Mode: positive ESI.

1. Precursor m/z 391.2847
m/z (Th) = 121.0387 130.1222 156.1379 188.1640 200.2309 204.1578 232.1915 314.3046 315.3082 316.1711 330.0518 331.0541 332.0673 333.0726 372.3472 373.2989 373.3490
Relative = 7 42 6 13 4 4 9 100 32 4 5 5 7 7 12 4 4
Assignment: Tentative composition C24H39O4+. This scan alone may not settle the call. RT 505 s.

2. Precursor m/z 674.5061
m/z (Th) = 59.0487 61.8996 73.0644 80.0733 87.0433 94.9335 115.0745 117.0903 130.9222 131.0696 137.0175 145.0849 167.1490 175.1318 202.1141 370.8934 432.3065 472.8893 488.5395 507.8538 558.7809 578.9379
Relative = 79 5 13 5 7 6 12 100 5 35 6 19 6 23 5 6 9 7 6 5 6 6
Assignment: Likely PPG (11), CC(O)COC(C)COC(C)COC(C)COC(C)COC(C)COC(C)COC(C)COC(C)COC(C)COC(C)CO (C33H68O12, [M+NH4]+). Class: Organooxygen compounds. This scan alone may not settle the call. RT 520 s.
Ranked candidates for C33H68O12 [M+NH4]+: PPG (11), CC(O)COC(C)COC(C)COC(C)COC(C)COC(C)COC(C)COC(C)COC(C)COC(C)COC(C)CO, p=72%; not listed, p=28%
Peak assignments: 59.0487 C3H7O+; 73.0644 C4H9O+; 87.0433 C4H7O2+; 115.0745 C6H11O2+; 117.0903 C6H13O2+; 131.0696 C6H11O3+; 145.0849 C7H13O3+; 175.1318 C9H19O3+

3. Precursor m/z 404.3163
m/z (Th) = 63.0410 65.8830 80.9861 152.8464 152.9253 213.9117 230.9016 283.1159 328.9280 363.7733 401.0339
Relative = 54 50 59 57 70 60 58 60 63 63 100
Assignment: Tentative composition C25H42NO3+. RT 488 s.

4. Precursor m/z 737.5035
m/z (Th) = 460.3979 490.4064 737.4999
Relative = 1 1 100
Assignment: Ion formula C36H74NaO13+; adduct and structure open. This ion alone may not settle the call. RT 539 s.

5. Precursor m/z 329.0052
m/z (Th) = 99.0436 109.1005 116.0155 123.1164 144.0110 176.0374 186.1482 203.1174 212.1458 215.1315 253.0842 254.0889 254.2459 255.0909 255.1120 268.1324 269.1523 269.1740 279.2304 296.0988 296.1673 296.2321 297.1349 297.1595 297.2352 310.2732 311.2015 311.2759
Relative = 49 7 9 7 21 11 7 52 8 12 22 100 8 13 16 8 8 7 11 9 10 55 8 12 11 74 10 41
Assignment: Small ions: 123.1164 C9H15+, 109.1005 C8H13+, 99.0436 C5H7O2+. No confident formula. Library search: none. RT 493 s.

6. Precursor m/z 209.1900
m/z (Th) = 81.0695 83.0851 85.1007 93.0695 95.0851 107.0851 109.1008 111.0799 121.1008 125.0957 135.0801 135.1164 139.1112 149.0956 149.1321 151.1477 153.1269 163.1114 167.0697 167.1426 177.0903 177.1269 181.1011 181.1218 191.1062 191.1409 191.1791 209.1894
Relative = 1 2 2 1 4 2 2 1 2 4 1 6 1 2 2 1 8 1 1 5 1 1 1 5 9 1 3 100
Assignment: Ion formula C14H25O+; adduct and structure open. RT 503 s.
Peak assignments: 81.0695 C6H9+; 83.0851 C6H11+; 85.1007 C6H13+; 93.0695 C7H9+; 95.0851 C7H11+; 107.0851 C8H11+; 109.1008 C8H13+; 111.0799 C7H11O+ (C7H14 lost); 121.1008 C9H13+ (C5H12O lost); 125.0957 C8H13O+ (C6H12 lost); 135.1164 C10H15+ (C4H10O lost); 139.1112 C9H15O+ (C5H10 lost); 149.1321 C11H17+ (C3H8O lost); 151.1477 C11H19+ (C3H6O lost); 153.1269 C10H17O+ (C4H8 lost); 167.1426 C11H19O+ (C3H6 lost); 191.1791 C14H23+ (H2O lost); 209.1894 C14H25O+ (precursor)

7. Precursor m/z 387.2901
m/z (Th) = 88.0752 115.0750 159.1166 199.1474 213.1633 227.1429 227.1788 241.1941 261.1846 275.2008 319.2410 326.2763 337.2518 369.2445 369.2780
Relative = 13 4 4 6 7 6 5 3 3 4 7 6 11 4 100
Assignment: [M+H-2H2O]+ of C25H42O5; probably Cholic Acid, Methyl Ester, COC(=O)CCC(C)C1CCC2C3C(O)CC4CC(O)CCC4(C)C3CC(O)C12C or a near isomer. Class: Steroids and steroid derivatives. RT 530 s.
Ranked candidates for C25H42O5 [M+H-2H2O]+: Cholic Acid, Methyl Ester, COC(=O)CCC(C)C1CCC2C3C(O)CC4CC(O)CCC4(C)C3CC(O)C12C, p=36%; not listed, p=64%
Peak assignments: 159.1166 C12H15+; 199.1474 C15H19+; 213.1633 C16H21+; 227.1429 C16H19O+; 227.1788 C17H23+; 319.2410 C24H31+ (CH8O3 lost); 337.2518 C24H33O+ (CH6O2 lost); 369.2780 C25H37O2+ (H2O lost)

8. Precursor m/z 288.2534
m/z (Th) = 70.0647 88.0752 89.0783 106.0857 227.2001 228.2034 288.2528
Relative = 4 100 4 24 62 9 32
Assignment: [M+H]+ of C16H33NO3; a weak lead is Lauryl diethanolamide, CCCCCCCCCCCC(=O)N(CCO)CCO or something close to it. Class: Fatty Acyls. RT 504 s.
Ranked candidates for C16H33NO3 [M+H]+: Lauryl diethanolamide, CCCCCCCCCCCC(=O)N(CCO)CCO, p=61%; 2-(2-hydroxyethylamino)ethyl dodecanoate, CCCCCCCCCCCC(=O)OCCNCCO, p=6%; not listed, p=33%
Peak assignments: 70.0647 C4H8N+; 88.0752 C4H10NO+; 106.0857 C4H12NO2+; 227.2001 C14H27O2+ (C2H7NO lost); 288.2528 C16H34NO3+ (precursor)

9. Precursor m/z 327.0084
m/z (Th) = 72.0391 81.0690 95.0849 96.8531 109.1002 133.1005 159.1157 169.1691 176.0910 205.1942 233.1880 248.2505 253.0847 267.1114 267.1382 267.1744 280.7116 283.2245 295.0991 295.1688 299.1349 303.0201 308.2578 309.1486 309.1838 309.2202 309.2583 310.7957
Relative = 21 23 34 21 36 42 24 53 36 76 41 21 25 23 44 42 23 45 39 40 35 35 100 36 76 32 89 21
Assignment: Tentative composition C9H19Cl3O4P+. This scan alone may not settle the call. RT 490 s.

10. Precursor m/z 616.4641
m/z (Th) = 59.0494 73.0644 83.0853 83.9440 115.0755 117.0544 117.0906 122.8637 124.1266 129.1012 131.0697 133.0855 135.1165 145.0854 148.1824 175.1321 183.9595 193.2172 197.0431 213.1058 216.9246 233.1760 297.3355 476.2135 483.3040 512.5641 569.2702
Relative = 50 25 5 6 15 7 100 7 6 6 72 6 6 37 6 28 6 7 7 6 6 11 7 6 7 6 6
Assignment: [M+NH4]+ of C30H62O11; best candidate, uncertain: PPG (10), CC(O)COC(C)COC(C)COC(C)COC(C)COC(C)COC(C)COC(C)COC(C)COC(C)CO. Class: Organooxygen compounds. RT 496 s.
Ranked candidates for C30H62O11 [M+NH4]+: PPG (10), CC(O)COC(C)COC(C)COC(C)COC(C)COC(C)COC(C)COC(C)COC(C)COC(C)CO, p=52%; not listed, p=48%
Peak assignments: 59.0494 C3H7O+; 73.0644 C4H9O+; 83.0853 C6H11+; 115.0755 C6H11O2+; 117.0544 C5H9O3+; 117.0906 C6H13O2+; 131.0697 C6H11O3+; 133.0855 C6H13O3+; 135.1165 C10H15+; 145.0854 C7H13O3+; 175.1321 C9H19O3+; 197.0431 C9H9O5+; 233.1760 C15H23NO+•

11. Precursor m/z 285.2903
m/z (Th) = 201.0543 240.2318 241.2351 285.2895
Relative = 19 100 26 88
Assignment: Likely formula C17H36N2O ([M+H]+, ion C17H37N2O+). RT 495 s.
Ranked candidates for C17H36N2O [M+H]+: N-[2-(dimethylamino)ethyl]tridecanamide, CCCCCCCCCCCCC(=O)NCCN(C)C, p=37%; N-[3-(Dimethylamino)propyl]dodecanamide, CCCCCCCCCCCC(=O)NCCCN(C)C, p=16%; N-[3-(ethylamino)propyl]dodecanamide, CCCCCCCCCCCC(=O)NCCCNCC, p=7%; not listed, p=40%
Peak assignments: 240.2318 C15H30NO+ (C2H7N lost); 285.2895 C17H37N2O+ (precursor)

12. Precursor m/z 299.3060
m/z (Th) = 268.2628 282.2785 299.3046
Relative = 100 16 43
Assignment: [M+H]+ of C18H38N2O; a weak lead is N-[3-(methylamino)propyl]tetradecanamide, CCCCCCCCCCCCCC(=O)NCCCNC or something close to it. RT 525 s.
Ranked candidates for C18H38N2O [M+H]+: N-[3-(methylamino)propyl]tetradecanamide, CCCCCCCCCCCCCC(=O)NCCCNC, p=66%; not listed, p=34%
Peak assignments: 268.2628 C17H34NO+ (CH5N lost); 282.2785 C18H36NO+ (NH3 lost); 299.3046 C18H39N2O+ (precursor)

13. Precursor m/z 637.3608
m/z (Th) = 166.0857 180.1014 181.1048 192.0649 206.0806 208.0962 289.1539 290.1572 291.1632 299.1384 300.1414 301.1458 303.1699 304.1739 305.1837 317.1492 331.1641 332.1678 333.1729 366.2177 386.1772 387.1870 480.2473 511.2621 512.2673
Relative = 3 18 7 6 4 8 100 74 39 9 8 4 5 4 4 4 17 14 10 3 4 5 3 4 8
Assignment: Tentative composition C35H49N4O7+. RT 495 s.
Peak assignments: 180.1014 C10H14NO2+; 192.0649 C10H10NO3+; 206.0806 C11H12NO3+; 208.0962 C11H14NO3+; 289.1539 C16H21N2O3+; 299.1384 C17H19N2O3+; 303.1699 C17H23N2O3+; 331.1641 C18H23N2O4+; 332.1678 C13H24N4O6+•; 387.1870 C16H27N4O7+

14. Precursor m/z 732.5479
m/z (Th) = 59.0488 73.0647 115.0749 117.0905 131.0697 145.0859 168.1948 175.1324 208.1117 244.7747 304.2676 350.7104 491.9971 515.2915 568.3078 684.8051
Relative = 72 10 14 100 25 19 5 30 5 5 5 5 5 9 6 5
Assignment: Likely PPG (12), CC(O)COC(C)COC(C)COC(C)COC(C)COC(C)COC(C)COC(C)COC(C)COC(C)COC(C)COC(C)CO (C36H74O13, [M+NH4]+). RT 539 s.
Ranked candidates for C36H74O13 [M+NH4]+: PPG (12), CC(O)COC(C)COC(C)COC(C)COC(C)COC(C)COC(C)COC(C)COC(C)COC(C)COC(C)COC(C)CO, p=89%; not listed, p=11%
Peak assignments: 59.0488 C3H7O+; 73.0647 C4H9O+; 115.0749 C6H11O2+; 117.0905 C6H13O2+; 131.0697 C6H11O3+; 145.0859 C7H13O3+; 175.1324 C9H19O3+; 208.1117 C15H14N+

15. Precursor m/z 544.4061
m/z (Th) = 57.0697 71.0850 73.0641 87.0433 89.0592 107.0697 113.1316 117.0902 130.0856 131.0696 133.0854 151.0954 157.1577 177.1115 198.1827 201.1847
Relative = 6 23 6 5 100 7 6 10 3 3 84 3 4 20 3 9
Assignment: [M+NH4]+ of C26H54O10; best candidate, uncertain: CCCCCCCCOCCOCCOCCOCCOCCOCCOCCOCCOCCO. Class: Organooxygen compounds. RT 517 s.
Ranked candidates for C26H54O10 [M+NH4]+: CCCCCCCCOCCOCCOCCOCCOCCOCCOCCOCCOCCO, p=56%; CCCCC(CC)COCCOCCOCCOCCOCCOCCOCCOCCOCCO, p=7%; not listed, p=37%
Peak assignments: 57.0697 C4H9+; 71.0850 C5H11+; 73.0641 C4H9O+; 87.0433 C4H7O2+; 89.0592 C4H9O2+; 107.0697 C4H11O3+; 113.1316 C8H17+; 117.0902 C6H13O2+; 133.0854 C6H13O3+; 177.1115 C8H17O4+; 201.1847 C12H25O2+

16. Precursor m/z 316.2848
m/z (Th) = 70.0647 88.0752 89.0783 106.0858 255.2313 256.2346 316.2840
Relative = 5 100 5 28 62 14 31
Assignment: Likely formula C18H37NO3 ([M+H]+, ion C18H38NO3+). RT 532 s.
Ranked candidates for C18H37NO3 [M+H]+: N,N-bis(2-hydroxyethyl)tetradecanamide, CCCCCCCCCCCCCC(=O)N(CCO)CCO, p=30%; not listed, p=70%
Peak assignments: 70.0647 C4H8N+; 88.0752 C4H10NO+; 106.0858 C4H12NO2+; 255.2313 C16H31O2+ (C2H7NO lost); 316.2840 C18H38NO3+ (precursor)

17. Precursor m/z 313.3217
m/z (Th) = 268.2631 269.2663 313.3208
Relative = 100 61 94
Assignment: [M+H]+ of C19H40N2O; probably N-[3-(dimethylamino)propyl]tetradecanamide, CCCCCCCCCCCCCC(=O)NCCCN(C)C or a near isomer. RT 525 s.
Ranked candidates for C19H40N2O [M+H]+: N-[3-(dimethylamino)propyl]tetradecanamide, CCCCCCCCCCCCCC(=O)NCCCN(C)C, p=81%; not listed, p=19%
Peak assignments: 268.2631 C17H34NO+ (C2H7N lost); 313.3208 C19H41N2O+ (precursor)

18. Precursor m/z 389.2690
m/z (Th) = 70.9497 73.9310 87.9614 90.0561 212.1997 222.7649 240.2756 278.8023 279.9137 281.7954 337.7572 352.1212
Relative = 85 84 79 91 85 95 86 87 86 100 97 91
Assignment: Ion formula C24H37O4+; adduct and structure open. This scan alone may not settle the call. RT 490 s.

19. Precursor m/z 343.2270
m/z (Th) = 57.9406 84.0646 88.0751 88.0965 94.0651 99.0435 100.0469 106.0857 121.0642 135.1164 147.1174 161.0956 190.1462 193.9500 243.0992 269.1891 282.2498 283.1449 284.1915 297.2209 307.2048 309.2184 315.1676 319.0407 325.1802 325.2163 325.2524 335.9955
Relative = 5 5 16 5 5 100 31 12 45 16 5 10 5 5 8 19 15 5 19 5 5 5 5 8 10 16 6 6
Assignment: Tentative composition C22H31O3+. Class: Steroids and steroid derivatives. RT 500 s.
Peak assignments: 99.0435 C5H7O2+; 121.0642 C8H9O+; 135.1164 C10H15+; 161.0956 C11H13O+; 269.1891 C19H25O+ (C3H6O2 lost); 297.2209 C21H29O+ (CH2O2 lost); 307.2048 C22H27O+ (2 H2O lost)

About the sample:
Source given for the study: environmental samples
Instrument: LTQ Orbitrap Elite
Preparation in this study: Water extracted by PPL solid-phase extraction; aerosol collected on quartz fiber filters and extracted; LC-MS/MS in positive mode on LTQ Orbitrap Elite.
Sample metadata: method: LC-MS/MS positive mode, LTQ Orbitrap Elite; material: seawater or river water; latitude and longitude as deposited: 32.55 N, 117.08 W; setting: river water (Tijuana River); site: Tijuana River; extract: PPL solid-phase extraction
Data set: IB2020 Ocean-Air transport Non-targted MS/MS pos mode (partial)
